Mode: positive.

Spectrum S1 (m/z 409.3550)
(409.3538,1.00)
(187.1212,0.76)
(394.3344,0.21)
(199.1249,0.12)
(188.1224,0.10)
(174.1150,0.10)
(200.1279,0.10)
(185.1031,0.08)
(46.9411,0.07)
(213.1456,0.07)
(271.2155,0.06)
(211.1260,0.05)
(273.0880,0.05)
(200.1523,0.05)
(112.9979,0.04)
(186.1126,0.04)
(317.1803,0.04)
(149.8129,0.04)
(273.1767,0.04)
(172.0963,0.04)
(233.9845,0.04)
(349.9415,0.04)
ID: Formula candidates: C28H45N2+ (33% of fragment height). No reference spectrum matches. Retention time: 15.1 min.

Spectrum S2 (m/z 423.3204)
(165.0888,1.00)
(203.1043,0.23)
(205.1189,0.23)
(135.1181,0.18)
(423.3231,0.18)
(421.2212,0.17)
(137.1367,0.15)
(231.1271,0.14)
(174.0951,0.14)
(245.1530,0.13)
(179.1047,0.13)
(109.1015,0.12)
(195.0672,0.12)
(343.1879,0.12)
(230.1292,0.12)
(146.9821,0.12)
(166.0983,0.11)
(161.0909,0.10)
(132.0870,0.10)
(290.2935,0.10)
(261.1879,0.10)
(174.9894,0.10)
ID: Fragments with one fitting formula: 161.0909 C6H13N2O3+, 109.1015 C8H13+. No formula scored well. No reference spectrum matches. Retention time: 13.9 min.

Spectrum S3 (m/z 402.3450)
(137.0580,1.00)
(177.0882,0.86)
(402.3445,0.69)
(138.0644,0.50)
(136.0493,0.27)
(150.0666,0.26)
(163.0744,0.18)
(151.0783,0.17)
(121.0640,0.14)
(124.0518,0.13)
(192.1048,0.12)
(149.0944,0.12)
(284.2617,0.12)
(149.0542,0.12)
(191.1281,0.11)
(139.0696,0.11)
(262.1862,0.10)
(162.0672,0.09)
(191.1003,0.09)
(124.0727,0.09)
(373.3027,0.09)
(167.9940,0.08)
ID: No formula scored well. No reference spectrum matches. Retention time: 14.3 min.

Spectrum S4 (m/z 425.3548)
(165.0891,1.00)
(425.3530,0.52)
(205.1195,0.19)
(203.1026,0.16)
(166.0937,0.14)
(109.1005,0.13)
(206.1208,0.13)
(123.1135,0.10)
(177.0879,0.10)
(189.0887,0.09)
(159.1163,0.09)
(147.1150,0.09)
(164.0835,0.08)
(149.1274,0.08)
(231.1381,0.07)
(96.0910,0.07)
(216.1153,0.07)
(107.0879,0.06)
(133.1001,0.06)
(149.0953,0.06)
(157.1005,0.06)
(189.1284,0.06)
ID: Fragments with one fitting formula: 159.1163 C12H15+, 157.1005 C12H13+, 149.1274 C6H17N2O2+. No formula scored well. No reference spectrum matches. Retention time: 13.8 min.

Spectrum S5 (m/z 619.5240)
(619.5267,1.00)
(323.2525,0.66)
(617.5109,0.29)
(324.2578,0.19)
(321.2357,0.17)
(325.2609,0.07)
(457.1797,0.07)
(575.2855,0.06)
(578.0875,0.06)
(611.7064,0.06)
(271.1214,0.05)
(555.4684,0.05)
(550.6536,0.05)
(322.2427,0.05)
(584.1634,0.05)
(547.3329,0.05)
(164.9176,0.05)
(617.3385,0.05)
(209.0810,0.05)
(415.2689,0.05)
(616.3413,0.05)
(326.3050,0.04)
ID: Formula candidates: C34H71N2O7+ (57% of fragment height). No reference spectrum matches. Retention time: 15.8 min.

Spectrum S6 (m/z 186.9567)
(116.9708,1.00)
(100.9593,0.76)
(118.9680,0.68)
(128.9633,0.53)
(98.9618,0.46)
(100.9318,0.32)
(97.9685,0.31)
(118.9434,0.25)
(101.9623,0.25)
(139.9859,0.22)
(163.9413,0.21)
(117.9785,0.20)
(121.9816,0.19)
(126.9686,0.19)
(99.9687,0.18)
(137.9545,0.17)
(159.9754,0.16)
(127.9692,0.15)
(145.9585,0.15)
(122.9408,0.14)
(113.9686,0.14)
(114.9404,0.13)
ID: Reads as inorganic or metal-containing ion. This scan alone may not settle the call. Confidence 0.78. Retention time: 16.5 min.

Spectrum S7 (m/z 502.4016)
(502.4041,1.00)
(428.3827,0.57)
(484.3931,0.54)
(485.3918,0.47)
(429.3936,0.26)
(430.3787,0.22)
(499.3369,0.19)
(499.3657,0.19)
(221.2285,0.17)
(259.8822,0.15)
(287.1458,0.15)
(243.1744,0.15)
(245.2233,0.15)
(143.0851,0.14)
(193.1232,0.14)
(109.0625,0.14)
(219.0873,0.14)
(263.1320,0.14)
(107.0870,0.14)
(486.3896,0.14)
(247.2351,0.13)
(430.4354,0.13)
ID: Neutral losses: H2O to 484.3931. Fragments with one fitting formula: 143.0851 C11H11+. No formula scored well. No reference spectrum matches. Retention time: 15.0 min.

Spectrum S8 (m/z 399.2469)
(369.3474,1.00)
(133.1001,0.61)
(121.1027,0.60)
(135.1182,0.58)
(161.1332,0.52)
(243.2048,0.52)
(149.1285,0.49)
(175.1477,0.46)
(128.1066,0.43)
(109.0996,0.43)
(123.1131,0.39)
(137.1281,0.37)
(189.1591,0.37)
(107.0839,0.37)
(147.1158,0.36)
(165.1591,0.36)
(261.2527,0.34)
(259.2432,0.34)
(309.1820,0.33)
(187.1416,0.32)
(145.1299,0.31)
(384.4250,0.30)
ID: Ion formula probably C23H36NaO4+. This scan alone may not settle the call. Some main peaks are unassigned, so the spectrum may be mixed. Retention time: 14.7 min.

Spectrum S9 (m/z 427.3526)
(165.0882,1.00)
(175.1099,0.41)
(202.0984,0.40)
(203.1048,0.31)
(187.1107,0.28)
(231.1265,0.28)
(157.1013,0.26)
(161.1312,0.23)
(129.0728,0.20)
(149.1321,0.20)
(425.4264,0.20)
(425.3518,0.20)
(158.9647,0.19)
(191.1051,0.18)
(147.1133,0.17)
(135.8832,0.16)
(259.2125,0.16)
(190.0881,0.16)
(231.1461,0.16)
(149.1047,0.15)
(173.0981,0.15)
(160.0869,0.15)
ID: Fragments with one fitting formula: 157.1013 C12H13+, 149.1321 C11H17+. No formula scored well. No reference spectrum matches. Retention time: 14.2 min.

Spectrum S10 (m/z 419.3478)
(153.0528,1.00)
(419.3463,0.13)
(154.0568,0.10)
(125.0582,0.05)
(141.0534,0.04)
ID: Ion formula probably C27H47O3+. This scan alone may not settle the call. Some main peaks are unassigned, so the spectrum may be mixed. Retention time: 14.2 min.

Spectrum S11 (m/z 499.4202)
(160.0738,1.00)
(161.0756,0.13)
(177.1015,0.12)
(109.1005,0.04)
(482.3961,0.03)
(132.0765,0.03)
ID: Formula candidates: C27H55N4O4+ (65% of fragment height). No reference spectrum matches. Retention time: 13.8 min.

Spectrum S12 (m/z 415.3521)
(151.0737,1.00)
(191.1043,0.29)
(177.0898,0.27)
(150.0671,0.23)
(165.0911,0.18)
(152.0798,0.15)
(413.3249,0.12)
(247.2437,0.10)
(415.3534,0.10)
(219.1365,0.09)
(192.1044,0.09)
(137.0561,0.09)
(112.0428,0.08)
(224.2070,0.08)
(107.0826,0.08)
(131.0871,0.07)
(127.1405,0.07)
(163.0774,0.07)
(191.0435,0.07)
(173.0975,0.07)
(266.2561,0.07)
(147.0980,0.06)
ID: Formula candidates: C23H47N2O4+ (50% of fragment height). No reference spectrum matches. Retention time: 14.1 min.

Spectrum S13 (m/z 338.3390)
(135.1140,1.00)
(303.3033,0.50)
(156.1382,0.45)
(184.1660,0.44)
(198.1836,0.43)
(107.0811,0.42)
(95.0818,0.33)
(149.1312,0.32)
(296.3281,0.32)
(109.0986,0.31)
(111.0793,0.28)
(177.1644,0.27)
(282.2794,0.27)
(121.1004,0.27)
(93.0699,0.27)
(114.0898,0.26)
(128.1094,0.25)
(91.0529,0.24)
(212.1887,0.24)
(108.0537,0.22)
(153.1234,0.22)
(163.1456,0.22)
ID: Neutral losses: H2O + NH3 to 303.3033, C2H2O to 296.3281. Fragments with one fitting formula: 93.0699 C7H9+. No formula scored well. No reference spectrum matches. Retention time: 13.5 min.

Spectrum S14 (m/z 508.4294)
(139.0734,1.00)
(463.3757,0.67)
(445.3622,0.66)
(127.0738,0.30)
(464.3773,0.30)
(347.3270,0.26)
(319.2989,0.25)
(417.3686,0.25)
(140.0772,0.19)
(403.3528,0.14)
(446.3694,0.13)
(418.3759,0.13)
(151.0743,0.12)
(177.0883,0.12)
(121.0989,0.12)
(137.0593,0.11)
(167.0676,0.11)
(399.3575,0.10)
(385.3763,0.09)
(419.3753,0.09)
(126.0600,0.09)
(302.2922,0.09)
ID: Neutral losses: C3H9NO2 to 417.3686. No formula scored well. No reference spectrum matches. Retention time: 13.6 min.

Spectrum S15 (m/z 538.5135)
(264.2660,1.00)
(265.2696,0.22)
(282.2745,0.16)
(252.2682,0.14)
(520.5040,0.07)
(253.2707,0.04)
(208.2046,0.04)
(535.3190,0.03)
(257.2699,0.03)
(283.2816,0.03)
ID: Formula candidates: C36H64N3+ (32% of fragment height). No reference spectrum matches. Retention time: 15.4 min.

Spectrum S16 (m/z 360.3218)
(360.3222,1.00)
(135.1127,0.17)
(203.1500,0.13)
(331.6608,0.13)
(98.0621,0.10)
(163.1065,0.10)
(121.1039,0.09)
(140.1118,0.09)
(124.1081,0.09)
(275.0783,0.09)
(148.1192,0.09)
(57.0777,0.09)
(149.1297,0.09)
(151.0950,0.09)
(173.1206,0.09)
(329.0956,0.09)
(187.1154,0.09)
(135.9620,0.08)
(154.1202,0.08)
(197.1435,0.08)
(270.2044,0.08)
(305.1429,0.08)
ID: Composition C22H43NNaO+; not identified further. This ion alone may not settle the call. Retention time: 13.5 min.

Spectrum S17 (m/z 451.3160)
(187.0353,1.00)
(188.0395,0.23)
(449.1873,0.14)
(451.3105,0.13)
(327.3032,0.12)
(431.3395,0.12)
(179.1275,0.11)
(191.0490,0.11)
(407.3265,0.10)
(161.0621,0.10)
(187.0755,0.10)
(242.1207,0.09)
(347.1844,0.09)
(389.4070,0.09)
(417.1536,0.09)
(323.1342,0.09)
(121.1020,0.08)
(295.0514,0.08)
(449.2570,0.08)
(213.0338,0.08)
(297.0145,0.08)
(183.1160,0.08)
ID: Neutral losses: CO2 to 407.3265. Fragments with one fitting formula: 121.1020 C9H13+. No formula scored well. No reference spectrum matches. Retention time: 14.2 min.

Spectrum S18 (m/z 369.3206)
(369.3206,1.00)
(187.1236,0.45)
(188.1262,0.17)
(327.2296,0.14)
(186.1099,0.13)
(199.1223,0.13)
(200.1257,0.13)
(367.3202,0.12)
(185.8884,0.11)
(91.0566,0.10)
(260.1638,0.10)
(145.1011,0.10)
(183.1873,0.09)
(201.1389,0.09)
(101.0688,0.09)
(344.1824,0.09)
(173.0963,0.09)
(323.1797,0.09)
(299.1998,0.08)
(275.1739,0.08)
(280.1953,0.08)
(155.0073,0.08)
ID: Fragments with one fitting formula: 145.1011 C11H13+. No formula scored well. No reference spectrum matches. Retention time: 14.7 min.

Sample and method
The study covers: Homo sapiens, Rattus norvegicus
MS platform: maXis
Preparation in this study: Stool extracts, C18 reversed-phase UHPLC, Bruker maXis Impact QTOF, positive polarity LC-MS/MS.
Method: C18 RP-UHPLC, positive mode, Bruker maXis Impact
Material: stool
Data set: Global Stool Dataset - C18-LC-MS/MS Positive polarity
